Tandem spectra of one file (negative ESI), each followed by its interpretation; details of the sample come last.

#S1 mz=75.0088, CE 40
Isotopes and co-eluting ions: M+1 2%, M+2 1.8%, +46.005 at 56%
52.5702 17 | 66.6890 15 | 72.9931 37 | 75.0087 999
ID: Ion formula C2H3O3-; adduct and structure open. Possibly formed in the source. Elutes at 222 s.

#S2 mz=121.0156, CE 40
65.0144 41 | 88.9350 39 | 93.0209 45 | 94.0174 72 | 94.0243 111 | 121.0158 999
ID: Ion formula probably C4HN4O-. The spectrum may be mixed. Elutes at 225 s.

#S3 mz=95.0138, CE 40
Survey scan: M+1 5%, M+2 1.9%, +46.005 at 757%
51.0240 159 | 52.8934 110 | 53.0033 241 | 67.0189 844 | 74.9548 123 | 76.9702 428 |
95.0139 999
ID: Likely formula C5H4O2 ([M-H]-, ion C5H3O2-). Elutes at 222 s.
Assigned peaks: 51.0240 = C4H3- (CO2 lost) | 53.0033 = C3HO- (C2H2O lost) | 67.0189 = C4H3O- (CO lost) | 95.0139 = C5H3O2- precursor
Structure candidates for C5H4O2 [M-H]-, most likely first: 12% 4-oxopent-2-ynal, CC(=O)C#CC=O | 4% OC#CCC#CO (in silico) | 84% none of these

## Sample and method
Mass spectrometer: Thermo Orbitrap Exploris 120
Run type: pooled QC
This injection: material: Tumor cells; chromatography: HILIC; Atlantis Premier BEH Z-HILIC Column (2.1 × 100 mm, 1.7 μm)
Project: Metabolic Flux Analysis of Glycolysis and the Pentose Phosphate Pathway Using U-¹³C-Glucose Stable Isotope Tracing in Wild-type and sgTIGAR HT-29 Cl.16E Cells
